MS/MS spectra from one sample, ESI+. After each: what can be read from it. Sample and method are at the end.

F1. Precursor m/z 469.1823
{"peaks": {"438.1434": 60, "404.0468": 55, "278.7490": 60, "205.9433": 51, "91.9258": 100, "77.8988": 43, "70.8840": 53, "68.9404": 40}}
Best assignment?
Best ion formula, uncertain: C24H30NaO8+. This ion alone may not settle the call. Retention 4.4 min.

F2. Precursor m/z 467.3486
{"peaks": {"432.3119": [19, "C26H42NO4+ (loss of H2O + NH3)"], "415.3037": 40, "414.3001": [100, "C26H40NO3+ (loss of 2 H2O + NH3)"], "340.2711": 6, "339.2678": [18, "C24H35O+"], "321.2564": [11, "C24H33+"], "215.1797": [9, "C16H23+"], "201.1636": [14, "C15H21+"], "175.1481": [7, "C13H19+"], "161.1344": 5, "158.0809": [12, "C7H12NO3+"], "156.0787": 6, "149.1341": 5, "76.0395": [21, "C2H6NO2+"]}}
Identity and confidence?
Likely Glycoursodeoxycholic acid, CC(CCC(=O)NCC(=O)O)C1CCC2C3C(O)CC4CC(O)CCC4(C)C3CCC12C or a close isomer (C26H43NO5, [M+NH4]+). Likely class: Steroids and steroid derivatives. Retention 4.4 min.

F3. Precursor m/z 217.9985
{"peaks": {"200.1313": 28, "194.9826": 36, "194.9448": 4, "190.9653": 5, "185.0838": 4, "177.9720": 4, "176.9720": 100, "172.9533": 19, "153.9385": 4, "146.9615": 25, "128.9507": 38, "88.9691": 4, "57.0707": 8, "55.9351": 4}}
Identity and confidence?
Reads as inorganic or metal-containing ion. Retention 4.4 min.

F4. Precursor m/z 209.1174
{"peaks": {"209.1171": [100, "C12H17O3+ (precursor)"], "203.9413": 5, "154.0576": 5, "153.0546": [46, "C8H9O3+ (loss of C4H8)"], "143.9968": 15, "139.0390": [34, "C7H7O3+ (loss of C5H10)"], "135.0441": [15, "C8H7O2+ (loss of C4H10O)"], "125.9878": 5, "117.9594": 5, "102.9713": 8, "97.9923": 4, "84.9597": 41, "57.0703": [11, "C4H9+"], "56.9652": 6}}
Annotation?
Best ion formula, uncertain: C12H17O3+. May be an in-source fragment. Retention 4.4 min.

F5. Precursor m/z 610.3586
{"peaks": {"417.3199": 30, "416.3161": [100, "C26H42NO3+"], "342.2915": 5, "341.2833": [27, "C24H37O+"], "324.2789": 8, "323.2726": [22, "C24H35+"], "227.1816": 5, "184.0755": [5, "C12H10NO+"], "141.0196": 5, "121.1021": [5, "C9H13+"], "109.1021": [4, "C8H13+"], "85.0654": [5, "C5H9O+"], "76.0395": [43, "C2H6NO2+"], "73.0290": [5, "C3H5O2+"]}}
Annotation?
[M+H]+ of C32H51NO10; a weak lead is CC(CCC(=O)NCC(=O)O)C1CCC2C3CCC4CC(OC5OC(C(=O)O)C(O)C(O)C5O)CCC4(C)C3CCC12C or something close to it. Likely class: Steroids and steroid derivatives. Retention 4.3 min.
Chance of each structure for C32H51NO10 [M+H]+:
  CC(CCC(=O)NCC(=O)O)C1CCC2C3CCC4CC(OC5OC(C(=O)O)C(O)C(O)C5O)CCC4(C)C3CCC12C: 0.33
  CC(CCC(=O)NCC(=O)O)C1CCC2C3CCC4CC(OC(=O)C(O)C(O)C(O)C(O)C=O)CCC4(C)C3CCC12C (in silico): 0.04
  other: 0.63

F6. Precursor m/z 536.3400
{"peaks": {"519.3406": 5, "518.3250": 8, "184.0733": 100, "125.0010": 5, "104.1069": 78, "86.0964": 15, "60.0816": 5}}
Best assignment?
Small ions: 104.1069 C5H14NO+, 86.0964 C5H12N+. Often a marker: 104.1069 (choline); isomers are possible. Retention 4.3 min.

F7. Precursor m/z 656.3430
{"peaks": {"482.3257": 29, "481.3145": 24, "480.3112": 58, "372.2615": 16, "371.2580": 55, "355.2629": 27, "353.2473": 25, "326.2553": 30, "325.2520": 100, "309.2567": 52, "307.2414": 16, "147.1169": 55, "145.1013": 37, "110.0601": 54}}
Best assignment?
Mass differences fit C6H8O6 to 480.3112. Small ions: 147.1169 C11H15+, 145.1013 C11H13+. Retention 4.4 min.

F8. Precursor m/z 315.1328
{"peaks": {"315.1362": [9, "C17H19N2O4+ (precursor)"], "297.1244": [6, "C17H17N2O3+ (loss of H2O)"], "273.0864": [57, "C14H13N2O4+ (loss of C3H6)"], "253.1363": 7, "232.9308": 10, "165.0754": 7, "164.0705": [100, "C9H10NO2+"], "123.1180": [19, "C9H15+"], "109.1020": [8, "C8H13+"], "95.0861": [16, "C7H11+"], "84.9604": 6, "81.0703": [11, "C6H9+"], "67.0549": [6, "C5H7+"], "57.0706": [7, "C4H9+"]}}
What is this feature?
Best ion formula, uncertain: C17H19N2O4+. A better scan would help confirm this. Retention 4.2 min.

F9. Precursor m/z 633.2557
{"peaks": {"633.2548": [14, "C33H37N4O9+ (precursor)"], "429.1652": [8, "C22H25N2O7+"], "427.1502": [7, "C22H23N2O7+"], "327.1328": [6, "C18H19N2O4+"], "301.1168": [6, "C16H17N2O4+"], "300.1413": 22, "299.1379": [100, "C17H19N2O3+"], "286.1299": [7, "C13H20NO6+"], "285.1221": [5, "C16H17N2O3+"], "271.1433": [7, "C16H19N2O2+"], "271.1072": [4, "C15H15N2O3+"], "255.1123": [14, "C15H15N2O2+"], "205.0972": [9, "C11H13N2O2+"], "190.0864": [6, "C11H12NO2+"]}}
What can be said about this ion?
Best ion formula, uncertain: C33H37N4O9+. Retention 4.3 min.

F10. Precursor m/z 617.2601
{"peaks": {"617.2666": [19, "C33H37N4O8+ (precursor)"], "600.2654": 22, "599.2484": [70, "C33H35N4O7+ (loss of H2O)"], "598.2548": 7, "582.2529": 21, "581.2393": [51, "C33H33N4O6+ (loss of 2 H2O)"], "314.1238": [9, "C14H20NO7+"], "313.1162": 63, "299.1430": 31, "298.1302": [19, "C14H20NO6+"], "297.1218": [100, "C17H17N2O3+"], "286.1327": 7, "285.1266": [23, "C21H17O+"], "120.0816": [7, "C8H10N+"]}}
Annotation?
Best ion formula, uncertain: C33H37N4O8+. This ion alone may not settle the call. Retention 4.2 min.

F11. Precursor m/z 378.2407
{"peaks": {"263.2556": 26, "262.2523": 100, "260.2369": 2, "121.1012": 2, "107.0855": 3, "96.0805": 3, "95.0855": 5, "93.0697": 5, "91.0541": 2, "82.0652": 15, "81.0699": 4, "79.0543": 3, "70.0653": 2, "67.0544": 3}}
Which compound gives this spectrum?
The ion is C18H37NO5P+. Retention 4.5 min.

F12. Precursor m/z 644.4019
{"peaks": {"416.3317": [40, "C30H42N+"], "415.3203": [100, "C27H43O3+"], "398.3204": [12, "C27H42O2+•"], "397.3106": 41, "397.2715": 8, "319.3959": 8, "255.2146": 8, "161.1342": 11, "157.0878": [27, "C11H11N+•"], "141.0199": 10, "135.1179": [12, "C10H15+"], "95.0860": [10, "C7H11+"], "84.0813": 10, "81.0707": [10, "C6H9+"]}}
Identity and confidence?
Best ion formula, uncertain: C33H58NO11+. This ion alone may not settle the call. Retention 4.2 min.

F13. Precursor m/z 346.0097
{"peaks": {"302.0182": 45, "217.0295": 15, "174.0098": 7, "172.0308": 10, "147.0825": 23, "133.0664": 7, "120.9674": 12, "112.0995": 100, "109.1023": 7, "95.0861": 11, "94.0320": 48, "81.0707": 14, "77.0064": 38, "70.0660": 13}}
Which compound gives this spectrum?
Probably not a sample metabolite as such: iron adduct ion, FeC10H14N2O8+. A better scan would help confirm this. Retention 4.2 min.

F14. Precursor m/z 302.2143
{"peaks": {"285.1875": [19, "C16H29O2S+ (loss of NH3)"], "207.1747": [37, "C14H23O+ (loss of C2H9NOS)"], "189.1638": [63, "C14H21+"], "165.1638": [100, "C12H21+"], "133.1012": [19, "C10H13+"], "123.1170": [14, "C9H15+"], "109.1012": [43, "C8H13+"], "107.0856": [14, "C8H11+"], "97.1012": [16, "C7H13+"], "95.0855": [48, "C7H11+"], "83.0855": [18, "C6H11+"], "81.0700": [42, "C6H9+"], "69.0702": [18, "C5H9+"], "67.0544": [16, "C5H7+"]}}
Identity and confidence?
Best ion formula, uncertain: C16H32NO2S+. Retention 4.3 min.

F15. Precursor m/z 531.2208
{"peaks": {"531.2201": [100, "C26H36NaO10+ (precursor)"], "507.6185": 4, "485.2191": 4, "357.2057": 3, "356.1924": 24, "355.1878": [79, "C20H28NaO4+"], "310.8086": 3, "310.1884": 7, "309.1814": [39, "C19H26NaO2+"], "215.2229": 4, "199.0224": 4, "146.8528": 3, "96.0647": 3, "60.9198": 3}}
Which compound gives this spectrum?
Ion C26H36NaO10+, likely [M+Na]+ of C26H36O10; structure open. Retention 4.5 min.

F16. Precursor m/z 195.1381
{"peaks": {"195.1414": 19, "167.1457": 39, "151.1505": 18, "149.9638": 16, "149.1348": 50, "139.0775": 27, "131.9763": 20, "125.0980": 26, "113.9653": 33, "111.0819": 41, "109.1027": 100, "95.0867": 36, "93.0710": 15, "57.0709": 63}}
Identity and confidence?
The ion is C12H19O2+. A better scan would help confirm this. Retention 4.5 min.

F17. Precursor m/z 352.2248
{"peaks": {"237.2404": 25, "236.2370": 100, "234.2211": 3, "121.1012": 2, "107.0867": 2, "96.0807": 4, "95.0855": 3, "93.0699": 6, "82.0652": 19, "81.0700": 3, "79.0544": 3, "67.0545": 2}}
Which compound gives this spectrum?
The ion is C16H35NO5P+. Much of the strong signal is not assigned to this ion. Retention 4.3 min.

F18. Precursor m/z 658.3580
{"peaks": {"483.3299": 20, "482.3261": [48, "C30H44NO4+"], "373.2734": [26, "C24H37O3+"], "356.2663": 15, "355.2630": [50, "C24H35O2+"], "337.2519": [20, "C24H33O+"], "326.2552": 10, "310.2600": 28, "309.2567": [100, "C23H33+"], "199.1482": [9, "C15H19+"], "149.1326": [19, "C11H17+"], "147.1170": [12, "C11H15+"], "145.1013": [46, "C11H13+"], "110.0601": [27, "C6H8NO+"]}}
Annotation?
Ion C36H52NO10+, likely [M+H]+ of C36H51NO10; structure open. Retention 4.4 min.
Chance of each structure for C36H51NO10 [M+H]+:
  CC(CCC(=O)Nc1ccc(OC2OC(C(=O)O)C(O)C(O)C2O)cc1)C1CCC2C3CCC4CC(O)CCC4(C)C3CC(=O)C12C (in silico): 0.17
  other: 0.83

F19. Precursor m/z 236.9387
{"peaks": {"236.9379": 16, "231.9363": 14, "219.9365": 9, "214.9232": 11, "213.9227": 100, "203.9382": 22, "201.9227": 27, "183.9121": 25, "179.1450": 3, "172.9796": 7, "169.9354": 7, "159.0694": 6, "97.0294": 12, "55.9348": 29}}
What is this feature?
Reads as inorganic or metal-containing ion. Retention 4.5 min.

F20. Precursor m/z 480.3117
{"peaks": {"480.3106": [27, "C30H42NO4+ (precursor)"], "371.2574": [47, "C24H35O3+"], "355.2669": 9, "353.2473": [25, "C24H33O2+"], "335.2411": 15, "326.2552": 28, "325.2518": [100, "C23H33O+"], "309.2616": 18, "307.2462": 15, "213.1664": 12, "165.1288": 10, "147.1169": [75, "C11H15+"], "145.1012": [27, "C11H13+"], "110.0601": [51, "C6H8NO+"]}}
What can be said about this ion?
Ion C30H42NO4+, likely [M+H]+ of C30H41NO4; structure open. Retention 4.4 min.
Chance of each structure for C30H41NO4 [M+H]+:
  CC(CCC(=O)Nc1ccc(O)cc1)C1CCC2C3CCC4CC(=O)CCC4(C)C3CC(=O)C12C (in silico): 0.09
  CC(CCC(=O)Nc1ccccc1O)C1CCC2C3CCC4CC(=O)CCC4(C)C3CC(=O)C12C (in silico): 0.06
  other: 0.85

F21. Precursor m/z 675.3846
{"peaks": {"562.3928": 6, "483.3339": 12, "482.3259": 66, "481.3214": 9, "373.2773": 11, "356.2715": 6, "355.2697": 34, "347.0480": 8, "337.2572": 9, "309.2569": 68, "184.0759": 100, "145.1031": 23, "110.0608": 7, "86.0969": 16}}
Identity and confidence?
Small ions: 110.0608 C6H8NO+, 86.0969 C5H12N+. Retention 4.4 min.

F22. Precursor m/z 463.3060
{"peaks": {"289.2157": [31, "C19H29O2+"], "288.2022": 14, "287.2001": [52, "C19H27O2+"], "272.2077": 19, "271.2048": [95, "C19H27O+"], "254.2020": [14, "C19H26+•"], "253.1945": [65, "C19H25+"], "217.1221": [26, "C14H17O2+"], "205.1224": [77, "C13H17O2+"], "191.1067": [100, "C12H15O2+"], "165.0914": [17, "C10H13O2+"], "145.0878": 16, "141.0184": [81, "C6H5O4+"], "85.0283": [24, "C4H5O2+"]}}
What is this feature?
Ion C27H43O6+, likely [M+H]+ of C27H42O6; structure open. Likely class: Steroids and steroid derivatives. A better scan would help confirm this. Retention 4.5 min.

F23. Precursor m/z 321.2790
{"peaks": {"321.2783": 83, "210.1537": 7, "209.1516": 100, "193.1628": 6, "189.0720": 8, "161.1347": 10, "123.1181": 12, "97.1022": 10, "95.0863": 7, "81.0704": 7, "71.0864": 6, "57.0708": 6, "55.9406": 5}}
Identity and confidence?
Best ion formula, uncertain: C21H37O2+. The call may need more than this one scan. Retention 4.4 min.

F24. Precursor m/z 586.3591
{"peaks": {"391.0877": 5, "358.2831": 36, "357.2783": [100, "C24H37O2+"], "357.2383": 6, "275.2026": 4, "247.1733": 4, "215.1814": 5, "201.1663": 4, "184.0751": [8, "C12H10NO+"], "175.1503": 5, "141.0199": 16, "135.1182": 4, "95.0860": [4, "C7H11+"], "81.0706": [4, "C6H9+"]}}
Annotation?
[M+NH4]+ of C30H48O10; a weak lead is chenodeoxycholoyl-24-O-(beta-glucuronate), CC(CCC(=O)OC1OC(C(=O)O)C(O)C(O)C1O)C1CCC2C3C(O)CC4CC(O)CCC4(C)C3CCC12C or something close to it. Likely class: Steroids and steroid derivatives. Retention 4.2 min.
Chance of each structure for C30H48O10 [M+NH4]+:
  chenodeoxycholoyl-24-O-(beta-glucuronate), CC(CCC(=O)OC1OC(C(=O)O)C(O)C(O)C1O)C1CCC2C3C(O)CC4CC(O)CCC4(C)C3CCC12C: 0.24
  hyodeoxycholate 6-O-(beta-glucuronate), CC(CCC(=O)O)C1CCC2C3CC(OC4OC(C(=O)O)C(O)C(O)C4O)C4CC(O)CCC4(C)C3CCC12C: 0.09
  CC(CCC(=O)O)C1CCC2C3C(O)CC4CC(OC5OC(C(=O)O)C(O)C(O)C5O)CCC4(C)C3CCC12C: 0.07
  deoxycholic acid 3-glucuronide, CC(CCC(=O)O)C1CCC2C3CCC4CC(OC5OC(C(=O)O)C(O)C(O)C5O)CCC4(C)C3CC(O)C12C: 0.05
  deoxycholoyl-24-O-(beta-glucuronate), CC(CCC(=O)OC1OC(C(=O)O)C(O)C(O)C1O)C1CCC2C3CCC4CC(O)CCC4(C)C3CC(O)C12C: 0.04
  other: 0.51

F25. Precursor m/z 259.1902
{"peaks": {"259.1929": [32, "C14H27O4+ (precursor)"], "237.9088": 52, "226.1831": 37, "223.1725": 46, "205.1618": 32, "195.9608": 21, "190.9545": 16, "187.1483": [85, "C14H19+ (loss of H8O4)"], "172.9547": 33, "163.1497": 30, "109.1011": [84, "C8H13+"], "107.0865": [36, "C8H11+"], "95.0854": [96, "C7H11+"], "81.0700": [100, "C6H9+"]}}
Best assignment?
Ion C14H27O4+, likely [M+H]+ of C14H26O4; structure open. Retention 4.4 min.

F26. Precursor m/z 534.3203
{"peaks": {"534.3190": [21, "C26H49NO8P+ (precursor)"], "514.3891": 3, "337.9147": 3, "289.2512": 3, "194.9582": 3, "184.0734": [100, "C5H15NO4P+"], "125.0006": [4, "C2H6O4P+"], "105.1109": 3, "104.1069": [98, "C5H14NO+"], "86.0973": [19, "C5H12N+"], "86.0925": 4, "81.0709": 4, "60.0814": [4, "C3H10N+"]}}
Annotation?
Probably PC 18:2, C26H48NO8P, as [M+H]+. Retention 4.5 min.

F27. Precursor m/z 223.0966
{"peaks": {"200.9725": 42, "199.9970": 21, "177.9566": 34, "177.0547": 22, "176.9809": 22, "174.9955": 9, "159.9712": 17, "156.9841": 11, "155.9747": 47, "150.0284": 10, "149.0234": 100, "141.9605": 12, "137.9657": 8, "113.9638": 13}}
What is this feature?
Diethyl phthalate, CCOC(=O)c1ccccc1C(=O)OCC; C12H14O4, [M+H]+. No standard was run. Much of the strong signal is not assigned to this ion. Retention 4.3 min.

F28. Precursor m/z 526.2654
{"peaks": {"464.2358": 20, "463.2325": [51, "C25H35O8+ (loss of CH5NO2)"], "288.2032": 23, "287.1996": [100, "C19H27O2+"], "245.1529": [24, "C16H21O2+"], "217.1224": [11, "C14H17O2+"], "206.1256": 8, "205.1223": [51, "C13H17O2+"], "191.1068": [47, "C12H15O2+"], "165.0910": [7, "C10H13O2+"], "163.0772": 7, "159.0285": [7, "C6H7O5+"], "141.0183": [45, "C6H5O4+"], "85.0284": [11, "C4H5O2+"]}}
Identity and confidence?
Ion C26H40NO10+, likely [M+NH4]+ of C26H36O10; structure open. Likely class: Prenol lipids. Retention 4.5 min.

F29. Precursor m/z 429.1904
{"peaks": {"357.2751": 6, "147.0670": 7, "135.0822": 7, "134.0683": 9, "133.0649": [100, "C9H9O+"], "123.1178": 2, "120.0900": 3, "119.0856": [54, "C9H11+"], "107.0863": 2, "85.0291": 2, "83.0498": 3, "69.0338": [11, "C4H5O+"]}}
Identity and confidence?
Best ion formula, uncertain: C24H29O7+. Retention 4.3 min.

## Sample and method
Source: Homo sapiens
Instrument: Q Exactive
Study design: Untargeted metabolomics of human plasma and stool samples to study the effect of sleep and circadian disruption. Runs include plasma and stool samples plus solvent blanks, methanol QC and standard mix runs.
Preparation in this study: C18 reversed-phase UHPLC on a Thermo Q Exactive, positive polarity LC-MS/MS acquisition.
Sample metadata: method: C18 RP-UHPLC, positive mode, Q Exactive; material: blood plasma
Project: ONR HumanStudy
Keywords: Sleep
